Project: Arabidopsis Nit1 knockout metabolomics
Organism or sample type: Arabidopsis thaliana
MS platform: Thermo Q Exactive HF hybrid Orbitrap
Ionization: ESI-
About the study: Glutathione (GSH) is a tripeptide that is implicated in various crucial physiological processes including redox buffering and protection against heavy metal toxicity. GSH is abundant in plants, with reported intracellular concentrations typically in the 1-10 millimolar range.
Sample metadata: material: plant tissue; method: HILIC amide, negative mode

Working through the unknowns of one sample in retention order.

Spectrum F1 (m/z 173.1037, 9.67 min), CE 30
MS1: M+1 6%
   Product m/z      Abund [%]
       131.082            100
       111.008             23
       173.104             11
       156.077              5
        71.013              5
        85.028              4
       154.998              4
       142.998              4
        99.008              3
Tentatively Arginine, NC(N)=NCCCC(N)C(=O)O (C6H14N4O2, [M-H]-). Class: Carboxylic acids and derivatives. (p = 0.66).
Chance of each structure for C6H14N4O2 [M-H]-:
  0.66 Arginine, NC(N)=NCCCC(N)C(=O)O
  0.34 none of these
Fragment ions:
  71.013 C3H3O2-
  85.028 C4H5O2- (C2H8N4 lost)
  131.082 C5H11N2O2- (CH2N2 lost)
  156.077 C6H10N3O2- (NH3 lost)
  173.104 C6H13N4O2- precursor

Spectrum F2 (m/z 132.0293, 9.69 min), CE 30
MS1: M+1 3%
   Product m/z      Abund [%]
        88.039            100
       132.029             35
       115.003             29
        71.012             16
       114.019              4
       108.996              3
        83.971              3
Tentatively Aspartic acid, NC(CC(=O)O)C(=O)O (C4H7NO4, [M-H]-). Class: Carboxylic acids and derivatives. (p = 0.55).
Chance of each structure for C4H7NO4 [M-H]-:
  0.55 Aspartic acid, NC(CC(=O)O)C(=O)O
  0.45 none of these
Fragment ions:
  71.012 C3H3O2- (CH3NO2 lost)
  88.039 C3H6NO2- (CO2 lost)
  114.019 C4H4NO3- (H2O lost)
  115.003 C4H3O4- (NH3 lost)
  132.029 C4H6NO4- precursor

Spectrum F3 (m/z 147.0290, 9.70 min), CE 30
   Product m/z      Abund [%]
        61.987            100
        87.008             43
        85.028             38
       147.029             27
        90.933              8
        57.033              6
Composition C5H7O5-; not identified further. The spectrum may be mixed.

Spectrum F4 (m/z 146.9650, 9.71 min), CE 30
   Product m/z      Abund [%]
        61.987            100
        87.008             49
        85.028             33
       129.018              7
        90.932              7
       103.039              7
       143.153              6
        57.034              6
Unassigned. The spectrum may be mixed.

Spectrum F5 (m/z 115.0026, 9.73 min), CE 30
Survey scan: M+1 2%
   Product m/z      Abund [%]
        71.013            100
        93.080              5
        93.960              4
Ion formula probably C4H3O4-. Possibly formed in the source. (p = 0.54).
Fragment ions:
  71.013 C3H3O2- (CO2 lost)

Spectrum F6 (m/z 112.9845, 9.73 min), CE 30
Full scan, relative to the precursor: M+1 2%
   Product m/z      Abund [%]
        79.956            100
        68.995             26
Composition C2F3O2-; not identified further. A better scan would help confirm this.

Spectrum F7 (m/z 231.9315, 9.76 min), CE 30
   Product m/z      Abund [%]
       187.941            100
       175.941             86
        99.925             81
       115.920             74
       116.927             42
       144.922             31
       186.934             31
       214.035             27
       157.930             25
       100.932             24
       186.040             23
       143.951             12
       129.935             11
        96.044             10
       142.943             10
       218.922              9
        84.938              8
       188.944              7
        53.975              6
Reads as inorganic or metal-containing ion. (p = 0.80)

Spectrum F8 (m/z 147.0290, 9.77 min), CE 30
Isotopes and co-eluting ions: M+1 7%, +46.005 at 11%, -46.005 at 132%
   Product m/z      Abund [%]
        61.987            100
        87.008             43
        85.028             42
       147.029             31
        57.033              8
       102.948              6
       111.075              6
Composition C5H7O5-; not identified further.

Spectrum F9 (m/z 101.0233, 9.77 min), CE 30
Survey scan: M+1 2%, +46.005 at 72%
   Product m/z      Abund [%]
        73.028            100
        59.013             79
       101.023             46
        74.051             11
Ion formula probably C4H5O3-. A better scan would help confirm this. (p = 0.88).
Fragment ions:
  59.013 C2H3O2- (C2H2O lost)
  73.028 C3H5O2- (CO lost)
  101.023 C4H5O3- precursor

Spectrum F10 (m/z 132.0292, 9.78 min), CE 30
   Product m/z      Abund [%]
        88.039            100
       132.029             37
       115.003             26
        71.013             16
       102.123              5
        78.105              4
Tentatively Aspartic acid, NC(CC(=O)O)C(=O)O (C4H7NO4, [M-H]-). Class: Carboxylic acids and derivatives. (p = 0.55).
Chance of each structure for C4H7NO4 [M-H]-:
  0.55 Aspartic acid, NC(CC(=O)O)C(=O)O
  0.45 none of these
Fragment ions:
  71.013 C3H3O2- (CH3NO2 lost)
  88.039 C3H6NO2- (CO2 lost)
  115.003 C4H3O4- (NH3 lost)
  132.029 C4H6NO4- precursor

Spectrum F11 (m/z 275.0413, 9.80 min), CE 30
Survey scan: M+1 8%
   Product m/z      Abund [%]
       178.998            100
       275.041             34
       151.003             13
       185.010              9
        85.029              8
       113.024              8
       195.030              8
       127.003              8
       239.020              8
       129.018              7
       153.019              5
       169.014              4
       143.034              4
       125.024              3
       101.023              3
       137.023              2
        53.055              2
Ion formula probably C10H11O9-. (p = 0.66).
Fragment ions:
  85.029 C4H5O2-
  113.024 C5H5O3-
  127.003 C5H3O4-
  129.018 C5H5O4-
  153.019 C7H5O4-
  169.014 C7H5O5-
  275.041 C10H11O9- precursor

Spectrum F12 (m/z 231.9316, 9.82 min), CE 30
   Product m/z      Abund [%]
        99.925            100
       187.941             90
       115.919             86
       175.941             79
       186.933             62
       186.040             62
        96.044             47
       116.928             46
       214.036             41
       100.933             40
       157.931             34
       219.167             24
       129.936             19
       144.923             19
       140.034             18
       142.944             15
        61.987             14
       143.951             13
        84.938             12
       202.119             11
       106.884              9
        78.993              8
Reads as inorganic or metal-containing ion. (p = 0.80)

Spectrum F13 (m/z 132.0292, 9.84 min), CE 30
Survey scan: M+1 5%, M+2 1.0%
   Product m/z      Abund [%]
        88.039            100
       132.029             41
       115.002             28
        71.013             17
Tentatively Aspartic acid, NC(CC(=O)O)C(=O)O (C4H7NO4, [M-H]-). Class: Carboxylic acids and derivatives. (p = 0.55).
Chance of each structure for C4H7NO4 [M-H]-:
  0.55 Aspartic acid, NC(CC(=O)O)C(=O)O
  0.45 none of these
Fragment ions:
  71.013 C3H3O2- (CH3NO2 lost)
  88.039 C3H6NO2- (CO2 lost)
  115.002 C4H3O4- (NH3 lost)
  132.029 C4H6NO4- precursor

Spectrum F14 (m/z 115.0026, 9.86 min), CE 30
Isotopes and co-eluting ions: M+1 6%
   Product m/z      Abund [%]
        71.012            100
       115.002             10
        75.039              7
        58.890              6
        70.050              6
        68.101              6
Ion formula probably C4H3O4-. Possibly formed in the source. (p = 0.54).
Fragment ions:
  71.012 C3H3O2- (CO2 lost)
  115.002 C4H3O4- precursor

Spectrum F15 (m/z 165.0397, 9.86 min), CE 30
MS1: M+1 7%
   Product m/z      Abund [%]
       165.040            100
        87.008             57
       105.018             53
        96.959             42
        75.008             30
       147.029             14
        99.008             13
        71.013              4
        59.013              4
Ion formula probably C5H9O6-. (p = 0.79).
Fragment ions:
  59.013 C2H3O2-
  71.013 C3H3O2- (C2H6O4 lost)
  75.008 C2H3O3- (C3H6O3 lost)
  87.008 C3H3O3- (C2H6O3 lost)
  99.008 C4H3O3- (CH6O3 lost)
  105.018 C3H5O4- (C2H4O2 lost)
  147.029 C5H7O5- (H2O lost)
  165.040 C5H9O6- precursor

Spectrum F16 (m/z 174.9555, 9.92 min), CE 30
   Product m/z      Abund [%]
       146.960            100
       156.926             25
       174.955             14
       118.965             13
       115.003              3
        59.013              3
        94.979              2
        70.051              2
Reads as inorganic or metal-containing ion. (p = 0.80)
